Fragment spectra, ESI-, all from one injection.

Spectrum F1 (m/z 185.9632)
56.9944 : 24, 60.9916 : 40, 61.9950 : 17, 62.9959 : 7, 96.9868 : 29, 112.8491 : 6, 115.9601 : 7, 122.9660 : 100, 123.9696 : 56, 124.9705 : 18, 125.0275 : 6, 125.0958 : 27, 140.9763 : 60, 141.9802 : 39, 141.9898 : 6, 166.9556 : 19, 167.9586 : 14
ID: Reads as inorganic or metal-containing ion. (p = 0.80) The spectrum may be mixed. Observed at 1098 s. Energy setting: 35.

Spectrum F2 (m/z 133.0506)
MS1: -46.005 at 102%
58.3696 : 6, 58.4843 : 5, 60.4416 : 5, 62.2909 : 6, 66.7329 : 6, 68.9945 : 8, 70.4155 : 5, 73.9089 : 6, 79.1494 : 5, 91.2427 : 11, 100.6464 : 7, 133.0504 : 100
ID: Ion formula probably C5H9O4-. This scan alone may not settle the call. Observed at 1091 s. Energy setting: 35.

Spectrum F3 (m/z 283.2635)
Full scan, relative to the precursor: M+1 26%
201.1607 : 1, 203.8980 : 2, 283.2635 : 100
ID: Ion formula probably C18H35O2-. This scan alone may not settle the call. Observed at 1101 s. Energy setting: 35.

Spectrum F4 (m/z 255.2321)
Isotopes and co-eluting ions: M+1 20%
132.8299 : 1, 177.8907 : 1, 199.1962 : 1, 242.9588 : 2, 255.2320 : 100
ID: Ion formula probably C16H31O2-. Observed at 1080 s. Energy setting: 35.

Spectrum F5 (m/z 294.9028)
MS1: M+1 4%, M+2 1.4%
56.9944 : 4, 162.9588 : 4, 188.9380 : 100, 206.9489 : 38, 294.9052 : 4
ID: Reads as inorganic or metal-containing ion. (p = 0.80). Observed at 1070 s. Energy setting: 35.

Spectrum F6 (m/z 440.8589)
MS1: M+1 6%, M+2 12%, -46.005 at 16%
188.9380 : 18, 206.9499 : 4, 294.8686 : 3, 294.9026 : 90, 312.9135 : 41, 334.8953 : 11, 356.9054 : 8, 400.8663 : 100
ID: Reads as inorganic or metal-containing ion. (p = 0.80). Observed at 1080 s. Energy setting: 35.

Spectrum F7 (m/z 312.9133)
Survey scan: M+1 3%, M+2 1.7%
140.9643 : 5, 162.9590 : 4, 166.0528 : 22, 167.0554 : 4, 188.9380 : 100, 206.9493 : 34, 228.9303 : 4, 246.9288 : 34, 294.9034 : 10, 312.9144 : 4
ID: Reads as inorganic or metal-containing ion. (p = 0.80). Observed at 1077 s. Energy setting: 35.

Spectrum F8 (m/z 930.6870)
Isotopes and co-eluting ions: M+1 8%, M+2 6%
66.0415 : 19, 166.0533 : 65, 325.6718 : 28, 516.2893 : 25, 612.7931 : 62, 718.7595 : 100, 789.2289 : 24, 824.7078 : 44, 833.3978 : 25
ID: Ion formula probably C51H96NO13-. This scan alone may not settle the call. Some main peaks are unassigned, so the spectrum may be mixed. Observed at 1087 s. Energy setting: 35.

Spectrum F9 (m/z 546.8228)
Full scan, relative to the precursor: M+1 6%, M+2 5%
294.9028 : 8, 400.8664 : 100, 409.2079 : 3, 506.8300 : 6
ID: Reads as inorganic or metal-containing ion. (p = 0.80). Observed at 1094 s. Energy setting: 35.

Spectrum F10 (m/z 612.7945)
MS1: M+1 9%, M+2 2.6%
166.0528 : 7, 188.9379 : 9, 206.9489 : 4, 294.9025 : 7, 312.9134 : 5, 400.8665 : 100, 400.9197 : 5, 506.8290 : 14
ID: Reads as inorganic or metal-containing ion. (p = 0.80). Observed at 1084 s. Energy setting: 35.

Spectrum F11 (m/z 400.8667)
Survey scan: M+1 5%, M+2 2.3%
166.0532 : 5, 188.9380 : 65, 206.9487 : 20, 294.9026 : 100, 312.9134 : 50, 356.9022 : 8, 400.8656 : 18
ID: Reads as inorganic or metal-containing ion. (p = 0.80). Observed at 1074 s. Energy setting: 35.

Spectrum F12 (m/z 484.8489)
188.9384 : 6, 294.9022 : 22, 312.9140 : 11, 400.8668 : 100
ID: Reads as inorganic or metal-containing ion. (p = 0.80). Observed at 1097 s. Energy setting: 35.

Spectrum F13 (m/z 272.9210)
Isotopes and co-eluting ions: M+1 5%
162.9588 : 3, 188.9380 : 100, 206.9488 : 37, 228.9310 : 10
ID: Reads as inorganic or metal-containing ion. (p = 0.80). Observed at 1091 s. Energy setting: 35.

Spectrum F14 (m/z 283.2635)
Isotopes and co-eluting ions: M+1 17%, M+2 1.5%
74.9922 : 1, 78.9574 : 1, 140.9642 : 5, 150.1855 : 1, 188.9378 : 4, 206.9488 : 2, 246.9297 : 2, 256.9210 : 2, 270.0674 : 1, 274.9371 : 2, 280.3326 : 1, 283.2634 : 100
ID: Composition C18H35O2-; not identified further. Observed at 1077 s. Energy setting: 35.

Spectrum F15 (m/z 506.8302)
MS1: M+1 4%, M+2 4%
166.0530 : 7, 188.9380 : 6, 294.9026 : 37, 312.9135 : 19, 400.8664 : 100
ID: Reads as inorganic or metal-containing ion. (p = 0.80). Observed at 1084 s. Energy setting: 35.

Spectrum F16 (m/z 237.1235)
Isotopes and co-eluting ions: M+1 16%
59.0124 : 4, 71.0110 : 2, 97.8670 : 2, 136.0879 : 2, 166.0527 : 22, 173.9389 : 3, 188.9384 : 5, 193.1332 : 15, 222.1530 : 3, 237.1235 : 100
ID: Ion formula probably C12H17N2O3-. This scan alone may not settle the call. Observed at 1080 s. Energy setting: 35.

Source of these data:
Organism: Mus musculus
Acquired on: Thermo Q Exactive Orbitrap
Run details: material: fetal heart; treatment: 13C-glucose infusion of dam for 3 hours; health: diabetic pregnancy (hyperglycemic); time: embryonic day 12; genotype: Akita diabetic dam
Project: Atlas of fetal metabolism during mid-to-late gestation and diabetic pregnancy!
